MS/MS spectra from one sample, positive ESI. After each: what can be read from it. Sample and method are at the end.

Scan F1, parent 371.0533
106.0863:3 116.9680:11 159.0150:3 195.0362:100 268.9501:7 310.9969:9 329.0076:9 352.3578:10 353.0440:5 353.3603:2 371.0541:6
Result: Likely metal adduct ion. Retention 1467 s.

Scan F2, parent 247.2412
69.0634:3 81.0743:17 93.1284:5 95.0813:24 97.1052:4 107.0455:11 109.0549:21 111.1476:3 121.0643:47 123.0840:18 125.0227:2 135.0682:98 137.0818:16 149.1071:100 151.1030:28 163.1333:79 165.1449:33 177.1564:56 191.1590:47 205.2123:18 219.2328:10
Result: Composition C18H31+; not identified further. This scan alone may not settle the call. Much of the strong signal is not assigned to this ion. Retention 1471 s.

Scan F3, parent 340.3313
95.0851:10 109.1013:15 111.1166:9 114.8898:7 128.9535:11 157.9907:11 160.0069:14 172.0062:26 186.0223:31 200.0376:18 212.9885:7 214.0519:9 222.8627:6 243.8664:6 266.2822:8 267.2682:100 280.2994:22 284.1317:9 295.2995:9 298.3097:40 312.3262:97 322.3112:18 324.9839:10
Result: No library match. Ranked ion formulas (unconfirmed): C20H42N3O+ (50% of fragment height). Fragments with one fitting formula: 111.1166 C8H15+, 109.1013 C8H13+, 95.0851 C7H11+. Retention 1473 s.

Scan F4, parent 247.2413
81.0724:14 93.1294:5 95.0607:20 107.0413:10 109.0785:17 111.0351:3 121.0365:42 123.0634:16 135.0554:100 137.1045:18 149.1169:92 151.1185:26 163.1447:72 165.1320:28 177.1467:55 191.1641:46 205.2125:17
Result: Composition C18H31+; not identified further. This scan alone may not settle the call. Much of the strong signal is not assigned to this ion. Retention 1534 s.

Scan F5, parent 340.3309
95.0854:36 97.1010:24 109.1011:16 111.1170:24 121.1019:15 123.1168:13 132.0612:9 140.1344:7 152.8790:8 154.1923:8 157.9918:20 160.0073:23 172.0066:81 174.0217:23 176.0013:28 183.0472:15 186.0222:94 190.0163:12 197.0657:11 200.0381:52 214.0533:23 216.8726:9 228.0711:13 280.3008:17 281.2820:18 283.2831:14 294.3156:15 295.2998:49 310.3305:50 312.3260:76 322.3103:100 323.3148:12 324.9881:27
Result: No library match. No confident formula. Fragments with one fitting formula: 123.1168 C9H15+, 121.1019 C9H13+, 111.1170 C8H15+, 109.1011 C8H13+, 97.1010 C7H13+, 95.0854 C7H11+. Retention 1538 s.

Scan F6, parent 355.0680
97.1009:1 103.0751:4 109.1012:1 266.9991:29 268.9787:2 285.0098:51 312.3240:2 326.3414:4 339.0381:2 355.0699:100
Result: Likely siloxane background ion. Retention 1542 s.

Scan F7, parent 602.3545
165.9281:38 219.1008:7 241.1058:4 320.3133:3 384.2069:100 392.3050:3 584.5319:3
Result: [M+Na]+ of C34H49N3O5, probably Cn1c(=O)n(Cc2cc(C(C)(C)C)c(O)c(C(C)(C)C)c2)c(=O)n(Cc2cc(C(C)(C)C)c(O)c(C(C)(C)C)c2)c1=O. Class: Benzene and substituted derivatives. This scan alone may not settle the call. Retention 1552 s.
Candidates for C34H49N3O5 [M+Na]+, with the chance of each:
  Cn1c(=O)n(Cc2cc(C(C)(C)C)c(O)c(C(C)(C)C)c2)c(=O)n(Cc2cc(C(C)(C)C)c(O)c(C(C)(C)C)c2)c1=O: 0.73
  not listed: 0.27
Peak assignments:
  219.1008 = C13H15O3+
  384.2069 = C25H29NaO2+•

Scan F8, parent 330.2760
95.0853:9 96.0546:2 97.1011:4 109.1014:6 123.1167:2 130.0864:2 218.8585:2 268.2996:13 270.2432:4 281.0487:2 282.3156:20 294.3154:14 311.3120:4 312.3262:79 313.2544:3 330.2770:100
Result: Composition C20H37NNaO+; not identified further. Another ion of the same compound would help confirm this. Retention 1555 s.

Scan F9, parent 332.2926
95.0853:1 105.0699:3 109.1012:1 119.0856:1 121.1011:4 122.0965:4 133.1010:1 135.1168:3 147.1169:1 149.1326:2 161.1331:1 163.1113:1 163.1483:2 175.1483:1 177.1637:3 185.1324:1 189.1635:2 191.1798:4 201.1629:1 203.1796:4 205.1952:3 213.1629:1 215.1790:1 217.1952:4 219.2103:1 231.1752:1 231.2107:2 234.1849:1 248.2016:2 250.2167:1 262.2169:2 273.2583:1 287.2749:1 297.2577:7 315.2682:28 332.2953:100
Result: A weak lead: FA 22:4 amide, C22H37NO, [M+H]+. Retention 1556 s.
Peak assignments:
  95.0853 = C7H11+
  105.0699 = C8H9+
  109.1012 = C8H13+
  119.0856 = C9H11+
  121.1011 = C9H13+
  122.0965 = C8H12N+
  133.1010 = C10H13+ (loss of C12H25NO)
  135.1168 = C10H15+ (loss of C12H23NO)
  149.1326 = C11H17+ (loss of C11H21NO)
  163.1483 = C12H19+ (loss of C10H19NO)
  177.1637 = C13H21+ (loss of C9H17NO)
  189.1635 = C14H21+ (loss of C8H17NO)
  191.1798 = C14H23+ (loss of C8H15NO)
  203.1796 = C15H23+ (loss of C7H15NO)
  205.1952 = C15H25+ (loss of C7H13NO)
  215.1790 = C16H23+ (loss of C6H15NO)
  217.1952 = C16H25+ (loss of C6H13NO)
  219.2103 = C16H27+ (loss of C6H11NO)
  231.2107 = C17H27+ (loss of C5H11NO)
  248.2016 = C16H26NO+ (loss of C6H12)
  262.2169 = C17H28NO+ (loss of C5H10)
  297.2577 = C22H33+ (loss of H2O + NH3)
  315.2682 = C22H35O+ (loss of NH3)
  332.2953 = precursor

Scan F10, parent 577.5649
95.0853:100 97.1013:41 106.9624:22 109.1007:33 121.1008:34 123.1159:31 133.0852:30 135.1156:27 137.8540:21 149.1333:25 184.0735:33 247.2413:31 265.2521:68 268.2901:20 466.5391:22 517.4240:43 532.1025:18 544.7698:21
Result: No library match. No confident formula. Fragments with one fitting formula: 149.1333 C11H17+, 121.1008 C9H13+, 109.1007 C8H13+, 97.1013 C7H13+, 95.0853 C7H11+. Retention 1573 s.

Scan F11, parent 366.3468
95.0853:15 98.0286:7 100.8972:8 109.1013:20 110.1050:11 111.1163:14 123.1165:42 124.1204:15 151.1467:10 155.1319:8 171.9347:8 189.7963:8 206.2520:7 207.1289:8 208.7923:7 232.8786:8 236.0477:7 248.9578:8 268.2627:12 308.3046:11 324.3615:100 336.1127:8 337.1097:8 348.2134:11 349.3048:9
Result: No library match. No confident formula. Fragments with one fitting formula: 123.1165 C9H15+, 111.1163 C8H15+, 109.1013 C8H13+, 95.0853 C7H11+. Retention 1579 s.

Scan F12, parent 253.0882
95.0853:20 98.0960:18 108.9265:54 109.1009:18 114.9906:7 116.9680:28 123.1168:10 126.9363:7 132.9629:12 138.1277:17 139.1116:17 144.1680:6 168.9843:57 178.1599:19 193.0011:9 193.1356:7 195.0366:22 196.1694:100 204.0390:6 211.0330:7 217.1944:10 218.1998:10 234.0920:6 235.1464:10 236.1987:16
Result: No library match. No confident formula. Fragments with one fitting formula: 123.1168 C9H15+, 109.1009 C8H13+, 95.0853 C7H11+. Retention 1581 s.

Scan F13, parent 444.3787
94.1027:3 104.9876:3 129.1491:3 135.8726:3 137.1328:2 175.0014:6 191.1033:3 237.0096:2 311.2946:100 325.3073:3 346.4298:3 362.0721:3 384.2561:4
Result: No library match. Ranked ion formulas (unconfirmed): C24H50N3O4+ (42% of fragment height). Retention 1589 s.

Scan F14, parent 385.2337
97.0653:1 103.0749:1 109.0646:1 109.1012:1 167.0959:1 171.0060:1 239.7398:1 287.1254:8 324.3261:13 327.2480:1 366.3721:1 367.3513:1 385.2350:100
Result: Ion C22H34NaO4+, likely [M+Na]+ of C22H34O4; structure open. Retention 1619 s.

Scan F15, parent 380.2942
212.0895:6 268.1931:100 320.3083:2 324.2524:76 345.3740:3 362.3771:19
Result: Composition C26H38NO+; not identified further. This scan alone may not settle the call. Much of the strong signal is not assigned to this ion. Retention 1639 s.

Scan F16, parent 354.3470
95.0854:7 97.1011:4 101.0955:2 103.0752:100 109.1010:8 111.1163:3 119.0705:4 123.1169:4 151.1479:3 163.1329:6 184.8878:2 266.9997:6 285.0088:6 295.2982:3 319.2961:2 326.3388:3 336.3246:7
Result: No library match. No confident formula. Fragments with one fitting formula: 109.1010 C8H13+, 103.0752 C5H11O2+, 95.0854 C7H11+. Retention 1656 s.

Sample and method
Source: Homo sapiens
Mass spectrometer: LTQ Orbitrap Velos
Run details: material: Calu-3 2B4 cells; time: 12 hours; method: lipidomics, positive mode; treatment: icMERS-CoV infection
Study: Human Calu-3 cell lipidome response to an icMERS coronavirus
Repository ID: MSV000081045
